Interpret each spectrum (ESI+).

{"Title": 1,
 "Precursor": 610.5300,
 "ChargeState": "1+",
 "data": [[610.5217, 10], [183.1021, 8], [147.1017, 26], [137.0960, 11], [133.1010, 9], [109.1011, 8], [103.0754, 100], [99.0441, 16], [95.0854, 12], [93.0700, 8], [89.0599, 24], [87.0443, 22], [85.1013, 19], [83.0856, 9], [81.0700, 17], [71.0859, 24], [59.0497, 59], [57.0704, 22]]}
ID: Low-mass fragments fit 147.1017 C7H15O3+, 137.0960 C9H13O+, 109.1011 C8H13+, 103.0754 C5H11O2+, 99.0441 C5H7O2+, 95.0854 C7H11+, 93.0700 C7H9+, 89.0599 C4H9O2+, 87.0443 C4H7O2+, 85.1013 C6H13+, 83.0856 C6H11+, 81.0700 C6H9+, 71.0859 C5H11+, 59.0497 C3H7O+, 57.0704 C4H9+. Possible markers: 89.0599 (polyethylene glycol unit). Ranked ion formulas (unconfirmed): C37H73NO3P+, score 0.09. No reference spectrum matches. Eluted at 6.5 min.

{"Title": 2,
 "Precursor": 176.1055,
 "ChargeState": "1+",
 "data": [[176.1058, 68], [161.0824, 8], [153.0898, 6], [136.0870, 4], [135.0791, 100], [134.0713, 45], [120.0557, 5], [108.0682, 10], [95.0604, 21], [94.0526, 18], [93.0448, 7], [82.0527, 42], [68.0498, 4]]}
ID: Low-mass fragments fit 161.0824 C8H9N4+, 134.0713 C7H8N3+, 120.0557 C6H6N3+. No formula scored well. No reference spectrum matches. Eluted at 6.5 min.

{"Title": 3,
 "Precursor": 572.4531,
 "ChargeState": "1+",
 "data": [[537.4145, 26, "C32H57O6+"], [317.1720, 22], [309.2779, 20, "C20H37O2+"], [225.1124, 31, "C12H17O4+"], [207.1019, 100, "C12H15O3+"], [183.1019, 27, "C10H15O3+"], [179.1071, 31, "C11H15O2+"], [165.0911, 41, "C10H13O2+"], [109.1014, 26, "C8H13+"], [99.0442, 49, "C5H7O2+"], [97.1013, 26, "C7H13+"], [95.0857, 42, "C7H11+"], [91.0543, 23, "C7H7+"], [85.1013, 20, "C6H13+"], [83.0857, 18, "C6H11+"], [81.0701, 36, "C6H9+"], [71.0859, 34, "C5H11+"], [57.0704, 30, "C4H9+"]]}
ID: Tentative composition C32H62NO7+. Eluted at 6.3 min.

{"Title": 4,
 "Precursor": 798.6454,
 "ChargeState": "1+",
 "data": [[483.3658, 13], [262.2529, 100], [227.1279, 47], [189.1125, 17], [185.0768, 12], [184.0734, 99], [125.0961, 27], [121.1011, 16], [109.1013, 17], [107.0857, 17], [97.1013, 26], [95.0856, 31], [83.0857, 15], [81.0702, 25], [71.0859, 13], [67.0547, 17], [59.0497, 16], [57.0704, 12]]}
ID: Low-mass fragments fit 109.1013 C8H13+, 107.0857 C8H11+, 97.1013 C7H13+, 95.0856 C7H11+, 83.0857 C6H11+, 81.0702 C6H9+, 71.0859 C5H11+, 67.0547 C5H7+, 59.0497 C3H7O+, 57.0704 C4H9+. No formula scored well. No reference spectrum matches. Eluted at 6.4 min.

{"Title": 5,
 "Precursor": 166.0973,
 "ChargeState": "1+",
 "data": [[166.0976, 29, "C8H12N3O+ (precursor)"], [148.0868, 7, "C8H10N3+"], [125.9723, 5], [125.0823, 58], [124.0871, 100, "C6H10N3+"], [123.0747, 4], [123.0667, 4], [122.0713, 53, "C6H8N3+"], [120.0808, 5], [107.0603, 8, "C6H7N2+"], [83.0605, 16, "C4H7N2+"]]}
ID: Likely formula C8H11N3O ([M+H]+, ion C8H12N3O+). Eluted at 6.5 min.
Candidates for C8H11N3O [M+H]+, with the chance of each: 0.05 N-[(2-methylpyrimidin-4-yl)methyl]acetamide, CC(=O)NCc1ccnc(C)n1 | 0.05 CC(=O)Cc1cnc(C)nc1N (in silico) | 0.03 Cc1ncc(CCC=O)c(N)n1 (in silico) | 0.87 other

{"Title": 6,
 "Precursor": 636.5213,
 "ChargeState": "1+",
 "data": [[413.3784, 52, "C29H49O+"], [395.3679, 100], [189.1121, 25, "C9H17O4+"], [183.1019, 13, "C10H15O3+"], [159.1171, 31, "C12H15+"], [147.1168, 15, "C11H15+"], [145.1015, 14, "C11H13+"], [135.1169, 14, "C10H15+"], [133.1014, 20], [121.1013, 13], [119.0855, 15, "C9H11+"], [109.1014, 15, "C8H13+"], [107.0856, 17, "C8H11+"], [105.0701, 17, "C8H9+"], [97.1013, 14, "C7H13+"], [95.0856, 21, "C7H11+"], [87.0441, 14, "C4H7O2+"], [81.0701, 28, "C6H9+"]]}
ID: Tentative composition C38H70NO6+. Eluted at 6.5 min.

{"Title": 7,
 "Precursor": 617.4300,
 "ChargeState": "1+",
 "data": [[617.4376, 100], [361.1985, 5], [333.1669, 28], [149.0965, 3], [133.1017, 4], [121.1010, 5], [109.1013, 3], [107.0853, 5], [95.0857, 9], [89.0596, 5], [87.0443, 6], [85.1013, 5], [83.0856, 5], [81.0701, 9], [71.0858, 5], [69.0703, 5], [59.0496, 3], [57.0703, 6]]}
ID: Low-mass fragments fit 149.0965 C10H13O+, 109.1013 C8H13+, 107.0853 C8H11+, 95.0857 C7H11+, 89.0596 C4H9O2+, 87.0443 C4H7O2+, 85.1013 C6H13+, 83.0856 C6H11+, 81.0701 C6H9+, 71.0858 C5H11+, 69.0703 C5H9+, 59.0496 C3H7O+, 57.0703 C4H9+. Possible markers: 89.0596 (polyethylene glycol unit). No formula scored well. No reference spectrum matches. Eluted at 6.4 min.

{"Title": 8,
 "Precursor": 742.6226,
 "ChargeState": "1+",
 "data": [[551.5033, 36, "C35H67O4+"], [469.3522, 79, "C27H49O6+"], [227.1279, 26, "C12H19O4+"], [213.1122, 100, "C11H17O4+"], [184.0735, 28, "C9H12O4+•"], [175.0967, 36, "C8H15O4+"], [111.0806, 25, "C7H11O+"], [109.1012, 21, "C8H13+"], [103.0754, 39, "C5H11O2+"], [95.0856, 32, "C7H11+"], [89.0599, 18], [87.0443, 35, "C4H7O2+"], [85.1013, 32, "C6H13+"], [83.0857, 50, "C6H11+"], [81.0701, 30, "C6H9+"], [71.0858, 40, "C5H11+"], [59.0496, 39, "C3H7O+"], [57.0704, 41, "C4H9+"]]}
ID: Tentative composition C43H84NO8+. Eluted at 6.3 min.

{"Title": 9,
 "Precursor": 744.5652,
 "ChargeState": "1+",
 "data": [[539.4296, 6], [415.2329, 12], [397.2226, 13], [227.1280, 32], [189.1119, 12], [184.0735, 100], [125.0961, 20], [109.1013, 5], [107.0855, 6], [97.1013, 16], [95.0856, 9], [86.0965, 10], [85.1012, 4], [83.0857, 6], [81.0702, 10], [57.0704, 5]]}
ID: Low-mass fragments fit 107.0855 C8H11+, 97.1013 C7H13+, 95.0856 C7H11+, 86.0965 C5H12N+, 83.0857 C6H11+, 81.0702 C6H9+. No formula scored well. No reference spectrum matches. Eluted at 6.4 min.

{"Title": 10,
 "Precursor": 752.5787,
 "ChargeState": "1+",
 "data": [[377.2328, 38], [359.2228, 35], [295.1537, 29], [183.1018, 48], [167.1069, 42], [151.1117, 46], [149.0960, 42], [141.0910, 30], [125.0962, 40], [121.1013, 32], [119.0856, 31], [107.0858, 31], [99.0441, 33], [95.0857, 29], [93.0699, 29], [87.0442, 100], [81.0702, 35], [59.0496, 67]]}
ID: Low-mass fragments fit 151.1117 C10H15O+, 141.0910 C8H13O2+, 119.0856 C9H11+, 107.0858 C8H11+, 99.0441 C5H7O2+, 95.0857 C7H11+, 93.0699 C7H9+, 87.0442 C4H7O2+, 81.0702 C6H9+, 59.0496 C3H7O+. Ranked ion formulas (unconfirmed): C40H83NO9P+, score 0.32. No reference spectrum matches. Eluted at 6.4 min.

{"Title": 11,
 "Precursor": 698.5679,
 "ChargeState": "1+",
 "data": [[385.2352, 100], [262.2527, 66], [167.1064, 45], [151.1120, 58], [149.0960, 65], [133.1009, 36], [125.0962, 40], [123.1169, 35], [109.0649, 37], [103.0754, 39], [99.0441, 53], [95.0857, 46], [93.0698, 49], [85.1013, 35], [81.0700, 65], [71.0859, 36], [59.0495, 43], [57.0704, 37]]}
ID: Low-mass fragments fit 151.1120 C10H15O+, 149.0960 C10H13O+, 123.1169 C9H15+, 109.0649 C7H9O+, 103.0754 C5H11O2+, 99.0441 C5H7O2+, 95.0857 C7H11+, 93.0698 C7H9+, 85.1013 C6H13+, 81.0700 C6H9+, 71.0859 C5H11+, 59.0495 C3H7O+, 57.0704 C4H9+. Ranked ion formulas (unconfirmed): C39H76N3O7+, score 0.10. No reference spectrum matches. Eluted at 6.4 min.

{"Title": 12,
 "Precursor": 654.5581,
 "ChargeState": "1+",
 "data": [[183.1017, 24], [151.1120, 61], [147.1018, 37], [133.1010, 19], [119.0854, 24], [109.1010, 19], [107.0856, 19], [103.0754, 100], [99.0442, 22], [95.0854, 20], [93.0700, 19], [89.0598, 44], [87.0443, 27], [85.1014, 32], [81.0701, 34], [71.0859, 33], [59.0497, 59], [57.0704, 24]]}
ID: Low-mass fragments fit 151.1120 C10H15O+, 147.1018 C7H15O3+, 119.0854 C9H11+, 109.1010 C8H13+, 107.0856 C8H11+, 103.0754 C5H11O2+, 99.0442 C5H7O2+, 95.0854 C7H11+, 93.0700 C7H9+, 89.0598 C4H9O2+, 87.0443 C4H7O2+, 85.1014 C6H13+, 81.0701 C6H9+, 71.0859 C5H11+, 59.0497 C3H7O+, 57.0704 C4H9+. Possible markers: 89.0598 (polyethylene glycol unit). Ranked ion formulas (unconfirmed): C39H77NO4P+, score 0.24. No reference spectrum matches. Eluted at 6.4 min.

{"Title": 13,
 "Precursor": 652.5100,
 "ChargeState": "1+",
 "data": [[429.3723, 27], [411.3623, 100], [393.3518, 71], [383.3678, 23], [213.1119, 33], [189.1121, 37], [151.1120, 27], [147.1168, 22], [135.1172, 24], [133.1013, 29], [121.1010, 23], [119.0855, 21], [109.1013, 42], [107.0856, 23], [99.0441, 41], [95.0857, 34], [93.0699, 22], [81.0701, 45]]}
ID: Low-mass fragments fit 151.1120 C10H15O+, 147.1168 C11H15+, 135.1172 C10H15+, 119.0855 C9H11+, 109.1013 C8H13+, 107.0856 C8H11+, 99.0441 C5H7O2+, 95.0857 C7H11+, 93.0699 C7H9+, 81.0701 C6H9+. Ranked ion formulas (unconfirmed): C45H66NO2+, score 0.33. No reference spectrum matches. Eluted at 6.4 min.

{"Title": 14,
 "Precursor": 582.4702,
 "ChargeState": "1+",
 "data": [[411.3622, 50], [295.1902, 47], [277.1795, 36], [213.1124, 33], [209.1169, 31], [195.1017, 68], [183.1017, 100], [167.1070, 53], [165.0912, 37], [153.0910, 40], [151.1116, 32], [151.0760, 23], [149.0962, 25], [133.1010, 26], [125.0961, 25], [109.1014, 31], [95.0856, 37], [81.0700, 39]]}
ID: Low-mass fragments fit 151.0760 C9H11O2+, 149.0962 C10H13O+, 109.1014 C8H13+, 95.0856 C7H11+, 81.0700 C6H9+. Ranked ion formulas (unconfirmed): C34H64NO6+, score 0.20. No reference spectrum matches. Eluted at 6.4 min.

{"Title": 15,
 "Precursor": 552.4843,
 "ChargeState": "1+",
 "data": [[535.4579, 11, "C30H63O7+"], [447.3486, 7], [283.1751, 10, "C12H27O7+"], [264.2686, 6, "C18H34N+"], [177.1123, 14], [133.0860, 50], [131.0705, 5, "C6H11O3+"], [97.1013, 9, "C7H13+"], [95.0857, 5, "C7H11+"], [89.0598, 100], [87.0442, 10, "C4H7O2+"], [85.1013, 23, "C6H13+"], [83.0857, 6, "C6H11+"], [81.0701, 8, "C6H9+"], [73.0652, 6, "C4H9O+"], [71.0859, 26, "C5H11+"], [69.0702, 5, "C5H9+"], [57.0704, 23, "C4H9+"]]}
ID: Likely formula C30H62O7 ([M+NH4]+, ion C30H66NO7+). Eluted at 6.3 min.
Candidates for C30H62O7 [M+NH4]+, with the chance of each: 0.38 CCCCCCCCCCCCCCCCCCOCCOCCOCCOCCOCCOCCO | 0.62 other

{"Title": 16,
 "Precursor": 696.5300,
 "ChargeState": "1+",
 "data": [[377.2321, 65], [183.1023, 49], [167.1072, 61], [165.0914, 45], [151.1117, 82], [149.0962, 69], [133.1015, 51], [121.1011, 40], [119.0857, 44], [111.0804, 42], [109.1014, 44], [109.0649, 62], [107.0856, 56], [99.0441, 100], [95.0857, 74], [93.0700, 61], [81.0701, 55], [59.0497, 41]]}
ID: Low-mass fragments fit 167.1072 C10H15O2+, 151.1117 C10H15O+, 149.0962 C10H13O+, 119.0857 C9H11+, 111.0804 C7H11O+, 109.1014 C8H13+, 109.0649 C7H9O+, 107.0856 C8H11+, 99.0441 C5H7O2+, 95.0857 C7H11+, 93.0700 C7H9+, 81.0701 C6H9+, 59.0497 C3H7O+. Ranked ion formulas (unconfirmed): C40H75NO6P+, score 0.17. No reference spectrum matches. Eluted at 6.5 min.

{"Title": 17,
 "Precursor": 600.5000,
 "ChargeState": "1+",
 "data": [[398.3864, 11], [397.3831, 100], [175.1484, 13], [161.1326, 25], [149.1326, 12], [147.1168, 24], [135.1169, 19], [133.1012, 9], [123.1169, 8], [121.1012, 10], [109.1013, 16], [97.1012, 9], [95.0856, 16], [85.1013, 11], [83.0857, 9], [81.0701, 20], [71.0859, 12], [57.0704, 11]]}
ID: Ranked ion formulas (unconfirmed): C38H66NO4+, score 0.70. The first would be C38H62O4 as [M+NH4]+. Assuming C38H66NO4+: peaks explained: 397.3831 C29H49+, 175.1484 C13H19+, 161.1326 C12H17+, 149.1326 C11H17+, 147.1168 C11H15+, 135.1169 C10H15+, 123.1169 C9H15+, 109.1013 C8H13+, 97.1012 C7H13+, 95.0856 C7H11+, 85.1013 C6H13+, 83.0857 C6H11+, 81.0701 C6H9+, 71.0859 C5H11+, 57.0704 C4H9+. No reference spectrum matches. Eluted at 6.3 min.

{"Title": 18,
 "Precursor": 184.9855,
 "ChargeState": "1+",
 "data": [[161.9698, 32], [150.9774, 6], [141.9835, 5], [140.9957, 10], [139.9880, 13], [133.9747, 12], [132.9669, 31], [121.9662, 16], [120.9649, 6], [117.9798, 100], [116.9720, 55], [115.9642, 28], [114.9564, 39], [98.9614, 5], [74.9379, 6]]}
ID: Likely inorganic or metal-containing ion. Eluted at 6.5 min.

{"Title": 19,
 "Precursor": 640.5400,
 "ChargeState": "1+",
 "data": [[447.3461, 7], [177.1125, 16], [133.0859, 53], [119.0854, 5, "C9H11+"], [111.1170, 6, "C8H15+"], [107.0856, 6, "C8H11+"], [97.1013, 11, "C7H13+"], [95.0855, 11, "C7H11+"], [93.0701, 7, "C7H9+"], [89.0598, 100], [87.0442, 10, "C4H7O2+"], [85.1013, 20, "C6H13+"], [83.0858, 8, "C6H11+"], [81.0701, 9, "C6H9+"], [73.0651, 9, "C4H9O+"], [71.0859, 28, "C5H11+"], [69.0702, 6, "C5H9+"], [57.0704, 28, "C4H9+"]]}
ID: [M+NH4]+ of C34H70O9; a weak lead is CCCCCCCCCCCCCCCCCCOCCOCCOCCOCCOCCOCCOCCOCCO or something close to it. Class: Organooxygen compounds. Eluted at 6.2 min.
Candidates for C34H70O9 [M+NH4]+, with the chance of each: 0.59 CCCCCCCCCCCCCCCCCCOCCOCCOCCOCCOCCOCCOCCOCCO | 0.41 other

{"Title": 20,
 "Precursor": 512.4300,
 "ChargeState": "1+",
 "data": [[211.1329, 56, "C12H19O3+"], [193.1224, 64, "C12H17O2+"], [175.1118, 52, "C12H15O+"], [165.1275, 11, "C11H17O+"], [157.1012, 15, "C12H13+"], [151.1118, 15, "C10H15O+"], [147.1168, 20, "C11H15+"], [133.1012, 51], [129.0546, 16, "C6H9O3+"], [119.0855, 9, "C9H11+"], [113.0597, 40, "C6H9O2+"], [105.0699, 14, "C8H9+"], [101.0598, 43, "C5H9O2+"], [99.0441, 100, "C5H7O2+"], [85.0649, 36, "C5H9O+"], [83.0857, 8, "C6H11+"], [81.0701, 9, "C6H9+"], [55.0547, 14, "C4H7+"]]}
ID: Likely formula C30H54O5 ([M+NH4]+, ion C30H58NO5+). Eluted at 6.3 min.

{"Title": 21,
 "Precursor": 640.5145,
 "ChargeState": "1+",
 "data": [[411.3611, 56], [293.1755, 51, "C17H25O4+"], [195.1014, 51, "C11H15O3+"], [183.1018, 89, "C10H15O3+"], [167.1069, 59, "C10H15O2+"], [153.0910, 96, "C9H13O2+"], [151.1120, 51, "C10H15O+"], [149.0961, 100, "C10H13O+"], [133.1013, 42], [121.1011, 51], [111.0804, 71, "C7H11O+"], [109.1015, 49, "C8H13+"], [109.0648, 75, "C7H9O+"], [107.0857, 63, "C8H11+"], [99.0441, 92, "C5H7O2+"], [95.0856, 85, "C7H11+"], [93.0699, 64, "C7H9+"], [81.0700, 89, "C6H9+"]]}
ID: Tentative composition C37H70NO7+. This scan alone may not settle the call. Eluted at 6.4 min.

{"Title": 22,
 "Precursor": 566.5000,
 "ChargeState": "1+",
 "data": [[282.2781, 4, "C18H36NO+"], [163.0971, 7, "C7H15O4+"], [147.1017, 23, "C7H15O3+"], [121.0860, 4], [103.0755, 100, "C5H11O2+"], [97.1014, 5, "C7H13+"], [89.0599, 21], [87.0442, 20, "C4H7O2+"], [85.1014, 18, "C6H13+"], [83.0857, 4, "C6H11+"], [71.0859, 19, "C5H11+"], [59.0497, 55, "C3H7O+"], [57.0704, 17, "C4H9+"]]}
ID: Tentative composition C31H68NO7+. Eluted at 6.5 min.
Candidates for C31H64O7 [M+NH4]+, with the chance of each: 0.28 CCCCCCCCCCCCCCCCCCOCCOCCOCCOCCOCCOCCOC | 0.72 other

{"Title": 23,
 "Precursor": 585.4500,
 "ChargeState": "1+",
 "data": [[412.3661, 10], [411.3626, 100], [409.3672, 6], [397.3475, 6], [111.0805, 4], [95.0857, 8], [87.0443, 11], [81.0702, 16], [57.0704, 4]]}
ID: Ranked ion formulas (unconfirmed): C37H61O5+, score 0.58. Assuming C37H61O5+: fragment formulas: 411.3626 C29H47O+, 409.3672 C26H49O3+, 397.3475 C28H45O+, 111.0805 C7H11O+, 95.0857 C7H11+, 87.0443 C4H7O2+, 81.0702 C6H9+, 57.0704 C4H9+. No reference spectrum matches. Eluted at 6.5 min.

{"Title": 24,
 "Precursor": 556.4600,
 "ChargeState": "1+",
 "data": [[521.4204, 19, "C32H57O5+"], [227.1281, 20, "C12H19O4+"], [209.1174, 100, "C12H17O3+"], [191.1066, 36, "C12H15O2+"], [167.1068, 46, "C10H15O2+"], [163.1118, 21, "C11H15O+"], [149.0961, 22, "C10H13O+"], [145.1012, 10, "C11H13+"], [129.0546, 16, "C6H9O3+"], [121.1012, 11], [107.0855, 9, "C8H11+"], [101.0598, 23, "C5H9O2+"], [99.0441, 12, "C5H7O2+"], [87.0442, 67, "C4H7O2+"], [83.0493, 15, "C5H7O+"], [81.0701, 66, "C6H9+"], [71.0859, 9, "C5H11+"], [59.0497, 11, "C3H7O+"]]}
ID: Likely formula C32H58O6 ([M+NH4]+, ion C32H62NO6+). Eluted at 6.3 min.

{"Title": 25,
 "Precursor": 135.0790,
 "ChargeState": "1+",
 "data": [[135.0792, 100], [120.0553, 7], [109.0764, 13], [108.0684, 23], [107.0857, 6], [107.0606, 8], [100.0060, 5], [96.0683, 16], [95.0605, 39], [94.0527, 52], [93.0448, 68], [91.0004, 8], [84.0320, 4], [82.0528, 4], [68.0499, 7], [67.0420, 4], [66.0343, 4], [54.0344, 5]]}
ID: Neutral losses: HCN to 108.0684. Low-mass fragments fit 120.0553 C6H6N3+, 107.0857 C8H11+, 107.0606 C6H7N2+, 95.0605 C5H7N2+, 93.0448 C5H5N2+, 68.0499 C4H6N+, 66.0343 C4H4N+. No formula scored well. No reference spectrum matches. Eluted at 6.3 min.

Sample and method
Organism or sample type: Homo sapiens
Instrument: Q Exactive
Study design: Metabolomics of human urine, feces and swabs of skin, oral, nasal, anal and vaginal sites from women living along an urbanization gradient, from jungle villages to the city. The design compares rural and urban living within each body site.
Run details: method: C18 positive ESI, Q Exactive; extract: ethanol-water (9:1); material: nasal cavity; clinical group: healthy
Title: Amerindians UrbanizationGradient
Keywords: feces, urine, skin, urban
